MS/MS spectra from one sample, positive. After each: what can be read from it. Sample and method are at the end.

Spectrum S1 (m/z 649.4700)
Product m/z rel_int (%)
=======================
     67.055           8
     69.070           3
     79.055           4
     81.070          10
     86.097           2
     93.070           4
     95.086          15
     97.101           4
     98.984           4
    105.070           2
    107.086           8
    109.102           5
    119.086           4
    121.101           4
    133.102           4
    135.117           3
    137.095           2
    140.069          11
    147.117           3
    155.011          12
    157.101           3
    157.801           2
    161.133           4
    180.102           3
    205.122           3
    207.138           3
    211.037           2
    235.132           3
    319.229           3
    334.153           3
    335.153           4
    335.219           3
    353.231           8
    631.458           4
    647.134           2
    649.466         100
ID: Neutral losses: H2O to 631.458. Small ions: 161.133 C12H17+, 157.101 C12H13+, 147.117 C11H15+, 135.117 C10H15+, 133.102 C10H13+, 119.086 C9H11+, 109.102 C8H13+, 107.086 C8H11+, 105.070 C8H9+, 97.101 C7H13+, 95.086 C7H11+, 93.070 C7H9+, 86.097 C5H12N+, 81.070 C6H9+, 79.055 C6H7+, 69.070 C5H9+, 67.055 C5H7+. Often a marker: 86.097 (leucine or isoleucine immonium); isomers are possible. Elutes at 5.2 min.

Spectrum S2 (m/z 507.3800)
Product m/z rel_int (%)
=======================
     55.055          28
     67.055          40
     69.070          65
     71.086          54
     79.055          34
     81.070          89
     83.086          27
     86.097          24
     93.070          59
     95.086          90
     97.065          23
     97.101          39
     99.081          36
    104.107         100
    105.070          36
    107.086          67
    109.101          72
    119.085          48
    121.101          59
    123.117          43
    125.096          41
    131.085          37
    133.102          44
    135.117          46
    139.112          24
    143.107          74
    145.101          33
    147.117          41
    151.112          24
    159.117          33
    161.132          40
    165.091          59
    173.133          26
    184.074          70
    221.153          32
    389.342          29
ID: Candidate ion formulas, none certain: C29H51N2O5+, score 0.26. Small ions: 173.133 C13H17+, 161.132 C12H17+, 159.117 C12H15+, 147.117 C11H15+, 145.101 C11H13+, 135.117 C10H15+, 133.102 C10H13+, 131.085 C10H11+, 123.117 C9H15+, 119.085 C9H11+, 109.101 C8H13+, 107.086 C8H11+, 105.070 C8H9+, 104.107 C5H14NO+, 97.101 C7H13+, 95.086 C7H11+, 93.070 C7H9+, 86.097 C5H12N+, 83.086 C6H11+, 81.070 C6H9+, 79.055 C6H7+, 71.086 C5H11+, 69.070 C5H9+, 67.055 C5H7+, 55.055 C4H7+. Often a marker: 104.107 (choline); isomers are possible. Elutes at 5.1 min.

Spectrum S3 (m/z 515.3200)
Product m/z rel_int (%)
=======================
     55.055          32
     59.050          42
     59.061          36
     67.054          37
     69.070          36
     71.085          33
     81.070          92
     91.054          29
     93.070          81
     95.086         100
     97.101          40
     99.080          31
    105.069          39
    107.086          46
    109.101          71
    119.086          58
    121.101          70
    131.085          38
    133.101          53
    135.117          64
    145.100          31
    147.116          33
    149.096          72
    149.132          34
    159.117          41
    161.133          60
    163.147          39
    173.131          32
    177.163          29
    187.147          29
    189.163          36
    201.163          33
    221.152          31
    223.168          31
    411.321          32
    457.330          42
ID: Candidate ion formulas, none certain: C27H47O9+, score 0.40. Small ions: 161.133 C12H17+, 159.117 C12H15+, 135.117 C10H15+, 133.101 C10H13+, 119.086 C9H11+, 109.101 C8H13+, 107.086 C8H11+, 105.069 C8H9+, 97.101 C7H13+, 95.086 C7H11+, 93.070 C7H9+, 91.054 C7H7+, 81.070 C6H9+, 71.085 C5H11+, 69.070 C5H9+, 67.054 C5H7+, 59.061 C2H7N2+, 59.050 C3H7O+, 55.055 C4H7+. Often a marker: 91.054 (benzyl or tropylium); isomers are possible. Elutes at 5.1 min.

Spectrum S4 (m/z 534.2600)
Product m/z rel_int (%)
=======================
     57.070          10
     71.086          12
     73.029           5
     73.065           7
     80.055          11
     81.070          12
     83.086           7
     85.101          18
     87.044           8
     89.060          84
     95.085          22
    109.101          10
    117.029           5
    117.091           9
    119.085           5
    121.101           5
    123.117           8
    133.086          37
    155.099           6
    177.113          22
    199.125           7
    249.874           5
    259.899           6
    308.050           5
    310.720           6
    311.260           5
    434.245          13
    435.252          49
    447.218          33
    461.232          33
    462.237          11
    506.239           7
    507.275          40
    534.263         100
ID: Small ions: 123.117 C9H15+, 119.085 C9H11+, 109.101 C8H13+, 95.085 C7H11+, 89.060 C4H9O2+, 87.044 C4H7O2+, 85.101 C6H13+, 83.086 C6H11+, 81.070 C6H9+, 73.029 C3H5O2+, 71.086 C5H11+, 57.070 C4H9+. Often a marker: 89.060 (polyethylene glycol unit); isomers are possible. Elutes at 5.8 min.

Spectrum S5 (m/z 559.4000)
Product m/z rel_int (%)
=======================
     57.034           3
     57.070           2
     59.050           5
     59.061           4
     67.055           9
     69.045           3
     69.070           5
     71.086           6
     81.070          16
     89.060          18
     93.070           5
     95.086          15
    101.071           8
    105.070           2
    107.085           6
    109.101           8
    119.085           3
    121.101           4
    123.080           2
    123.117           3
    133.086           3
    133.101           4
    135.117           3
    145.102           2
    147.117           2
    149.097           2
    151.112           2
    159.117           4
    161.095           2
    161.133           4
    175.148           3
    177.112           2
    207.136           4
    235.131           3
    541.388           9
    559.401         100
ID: Tentative composition C34H55O6+. Confidence 0.65. Elutes at 5.4 min.
Peaks:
  57.034 = C3H5O+
  57.070 = C4H9+
  59.050 = C3H7O+
  67.055 = C5H7+
  69.070 = C5H9+
  71.086 = C5H11+
  81.070 = C6H9+
  93.070 = C7H9+
  95.086 = C7H11+
  105.070 = C8H9+
  107.085 = C8H11+
  109.101 = C8H13+
  119.085 = C9H11+
  123.080 = C8H11O+
  123.117 = C9H15+
  133.101 = C10H13+
  135.117 = C10H15+
  145.102 = C11H13+
  147.117 = C11H15+
  149.097 = C10H13O+
  151.112 = C10H15O+
  159.117 = C12H15+
  161.133 = C12H17+
  175.148 = C13H19+
  541.388 = C34H53O5+ loss of H2O
  559.401 = precursor

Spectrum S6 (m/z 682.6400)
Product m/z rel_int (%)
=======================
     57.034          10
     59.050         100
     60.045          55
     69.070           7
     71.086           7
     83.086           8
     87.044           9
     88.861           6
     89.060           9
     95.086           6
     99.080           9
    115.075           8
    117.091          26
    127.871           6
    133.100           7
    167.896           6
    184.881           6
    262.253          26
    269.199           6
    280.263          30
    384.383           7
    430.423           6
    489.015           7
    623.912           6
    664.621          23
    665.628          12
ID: Likely formula C42H83NO5 ([M+H]+, ion C42H84NO5+). Confidence 0.94. Elutes at 6.1 min.
Peaks:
  57.034 = C3H5O+
  59.050 = C3H7O+
  60.045 = C2H6NO+
  69.070 = C5H9+
  71.086 = C5H11+
  83.086 = C6H11+
  87.044 = C4H7O2+
  95.086 = C7H11+
  99.080 = C6H11O+
  115.075 = C6H11O2+
  117.091 = C6H13O2+
  262.253 = C18H32N+
  280.263 = C18H34NO+
  384.383 = C24H50NO2+
  430.423 = C26H56NO3+
  664.621 = C42H82NO4+ loss of H2O

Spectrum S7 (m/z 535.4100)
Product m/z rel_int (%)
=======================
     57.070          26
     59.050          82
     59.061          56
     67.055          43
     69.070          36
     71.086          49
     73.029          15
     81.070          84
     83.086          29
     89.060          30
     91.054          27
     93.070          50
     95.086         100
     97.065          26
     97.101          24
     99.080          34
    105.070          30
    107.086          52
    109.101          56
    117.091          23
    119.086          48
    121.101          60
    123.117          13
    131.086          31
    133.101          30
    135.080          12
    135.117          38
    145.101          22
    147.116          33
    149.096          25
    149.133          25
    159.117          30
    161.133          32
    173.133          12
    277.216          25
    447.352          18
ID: Candidate ion formulas, none certain: C31H55N2O5+, score 0.32. Small ions: 173.133 C13H17+, 161.133 C12H17+, 159.117 C12H15+, 149.133 C11H17+, 147.116 C11H15+, 145.101 C11H13+, 135.117 C10H15+, 133.101 C10H13+, 131.086 C10H11+, 123.117 C9H15+, 119.086 C9H11+, 109.101 C8H13+, 107.086 C8H11+, 105.070 C8H9+, 97.101 C7H13+, 95.086 C7H11+, 93.070 C7H9+, 91.054 C7H7+, 89.060 C4H9O2+, 83.086 C6H11+, 81.070 C6H9+, 73.029 C3H5O2+, 71.086 C5H11+, 69.070 C5H9+, 67.055 C5H7+, 59.061 C2H7N2+, 59.050 C3H7O+, 57.070 C4H9+. Often a marker: 91.054 (benzyl or tropylium), 89.060 (polyethylene glycol unit); isomers are possible. Elutes at 5.4 min.

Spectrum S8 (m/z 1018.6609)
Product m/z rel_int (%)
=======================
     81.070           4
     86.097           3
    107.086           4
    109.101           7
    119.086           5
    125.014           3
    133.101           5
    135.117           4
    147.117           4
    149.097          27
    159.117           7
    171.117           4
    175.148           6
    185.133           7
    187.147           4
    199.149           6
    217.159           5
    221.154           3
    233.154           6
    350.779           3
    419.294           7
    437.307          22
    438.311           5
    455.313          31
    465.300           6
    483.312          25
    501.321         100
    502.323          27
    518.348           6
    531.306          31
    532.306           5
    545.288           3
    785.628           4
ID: Likely formula C30H44O6 ([2M+NH4]+, ion C60H92NO12+). Another ion of the same compound would help confirm this. Confidence 0.82. Elutes at 4.7 min.
Peaks:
  107.086 = C8H11+
  109.101 = C8H13+
  119.086 = C9H11+
  133.101 = C10H13+
  135.117 = C10H15+
  147.117 = C11H15+
  149.097 = C10H13O+
  159.117 = C12H15+
  171.117 = C13H15+
  175.148 = C13H19+
  185.133 = C14H17+
  199.149 = C15H19+
  217.159 = C15H21O+
  233.154 = C15H21O2+
  419.294 = C29H39O2+
  455.313 = C29H43O4+
  465.300 = C30H41O4+
  483.312 = C30H43O5+
  501.321 = C30H45O6+
  518.348 = C30H48NO6+

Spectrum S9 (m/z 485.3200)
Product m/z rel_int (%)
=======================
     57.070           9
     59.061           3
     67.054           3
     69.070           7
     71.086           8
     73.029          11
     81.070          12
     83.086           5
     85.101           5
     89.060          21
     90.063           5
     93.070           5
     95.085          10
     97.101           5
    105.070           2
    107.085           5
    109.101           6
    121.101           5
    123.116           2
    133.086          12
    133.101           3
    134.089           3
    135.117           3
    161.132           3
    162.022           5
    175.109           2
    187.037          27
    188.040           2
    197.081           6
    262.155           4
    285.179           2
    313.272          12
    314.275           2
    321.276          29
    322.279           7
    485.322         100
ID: Small ions: 135.117 C10H15+, 133.101 C10H13+, 109.101 C8H13+, 107.085 C8H11+, 105.070 C8H9+, 97.101 C7H13+, 95.085 C7H11+, 93.070 C7H9+, 89.060 C4H9O2+, 85.101 C6H13+, 83.086 C6H11+, 81.070 C6H9+, 73.029 C3H5O2+, 71.086 C5H11+, 69.070 C5H9+, 67.054 C5H7+, 59.061 C2H7N2+, 57.070 C4H9+. Often a marker: 89.060 (polyethylene glycol unit); isomers are possible. Elutes at 5.6 min.

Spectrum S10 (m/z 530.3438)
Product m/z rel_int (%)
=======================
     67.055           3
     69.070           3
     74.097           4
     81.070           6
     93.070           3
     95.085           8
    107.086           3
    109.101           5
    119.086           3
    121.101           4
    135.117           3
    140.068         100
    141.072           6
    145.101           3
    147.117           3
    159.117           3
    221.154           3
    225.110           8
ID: Small ions: 109.101 C8H13+, 95.085 C7H11+, 81.070 C6H9+. Elutes at 4.8 min.

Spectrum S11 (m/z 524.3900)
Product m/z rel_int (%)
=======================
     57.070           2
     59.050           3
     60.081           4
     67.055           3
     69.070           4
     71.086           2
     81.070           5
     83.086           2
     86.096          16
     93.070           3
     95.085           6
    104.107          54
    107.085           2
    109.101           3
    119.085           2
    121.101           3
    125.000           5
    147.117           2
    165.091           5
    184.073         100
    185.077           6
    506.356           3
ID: Small ions: 104.107 C5H14NO+, 95.085 C7H11+, 86.096 C5H12N+, 81.070 C6H9+. Often a marker: 104.107 (choline); isomers are possible. Elutes at 5.4 min.

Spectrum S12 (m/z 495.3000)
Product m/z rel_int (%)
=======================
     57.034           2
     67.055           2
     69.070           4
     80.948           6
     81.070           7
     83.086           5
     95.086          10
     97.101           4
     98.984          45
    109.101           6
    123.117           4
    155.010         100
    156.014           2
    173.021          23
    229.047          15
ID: Small ions: 109.101 C8H13+, 95.086 C7H11+, 81.070 C6H9+. Elutes at 7.7 min.

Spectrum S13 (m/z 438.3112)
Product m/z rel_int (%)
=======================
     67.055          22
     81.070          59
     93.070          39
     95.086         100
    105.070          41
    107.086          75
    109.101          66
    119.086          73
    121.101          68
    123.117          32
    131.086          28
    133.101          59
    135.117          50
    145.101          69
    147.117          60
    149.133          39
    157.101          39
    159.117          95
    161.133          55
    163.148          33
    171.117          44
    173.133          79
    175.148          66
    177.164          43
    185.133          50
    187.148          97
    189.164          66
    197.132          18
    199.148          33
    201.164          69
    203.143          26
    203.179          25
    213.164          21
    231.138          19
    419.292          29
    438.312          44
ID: Tentative composition C29H41O3+. The selected precursor is its M+1 isotope peak. Confidence 0.56. Elutes at 4.7 min.

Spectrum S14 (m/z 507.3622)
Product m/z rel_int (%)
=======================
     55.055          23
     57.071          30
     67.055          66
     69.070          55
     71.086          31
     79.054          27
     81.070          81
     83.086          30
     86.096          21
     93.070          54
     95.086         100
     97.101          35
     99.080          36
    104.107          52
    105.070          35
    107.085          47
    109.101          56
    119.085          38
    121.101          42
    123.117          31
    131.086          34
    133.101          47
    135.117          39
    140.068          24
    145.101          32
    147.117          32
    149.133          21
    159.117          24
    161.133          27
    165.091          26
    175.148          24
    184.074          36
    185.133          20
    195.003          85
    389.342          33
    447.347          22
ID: Small ions: 161.133 C12H17+, 159.117 C12H15+, 149.133 C11H17+, 147.117 C11H15+, 145.101 C11H13+, 135.117 C10H15+, 133.101 C10H13+, 131.086 C10H11+, 123.117 C9H15+, 119.085 C9H11+, 109.101 C8H13+, 107.085 C8H11+, 105.070 C8H9+, 104.107 C5H14NO+, 97.101 C7H13+, 95.086 C7H11+, 93.070 C7H9+, 86.096 C5H12N+, 83.086 C6H11+, 81.070 C6H9+, 79.054 C6H7+, 71.086 C5H11+, 69.070 C5H9+, 67.055 C5H7+, 57.071 C4H9+, 55.055 C4H7+. Often a marker: 104.107 (choline); isomers are possible. Elutes at 5.3 min.

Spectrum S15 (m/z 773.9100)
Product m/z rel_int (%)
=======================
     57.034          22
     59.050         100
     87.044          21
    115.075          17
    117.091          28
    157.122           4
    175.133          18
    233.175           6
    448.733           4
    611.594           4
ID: Small ions: 87.044 C4H7O2+, 59.050 C3H7O+, 57.034 C3H5O+. Elutes at 6.9 min.

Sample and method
Species: Mus musculus
Mass spectrometer: Q Exactive
Preparation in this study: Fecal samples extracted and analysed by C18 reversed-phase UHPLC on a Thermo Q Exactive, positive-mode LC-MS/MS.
Time: day 4 of sleep disruption
Method: C18 RP UHPLC, Q Exactive, positive mode
Strain: C57BL/6N
Medium: regular chow diet
Treatment: control (no sleep disruption)
Material: feces
Latitude and longitude as deposited: 42.06 N, 87.67 W
Project: ONR MouseStudy
Repository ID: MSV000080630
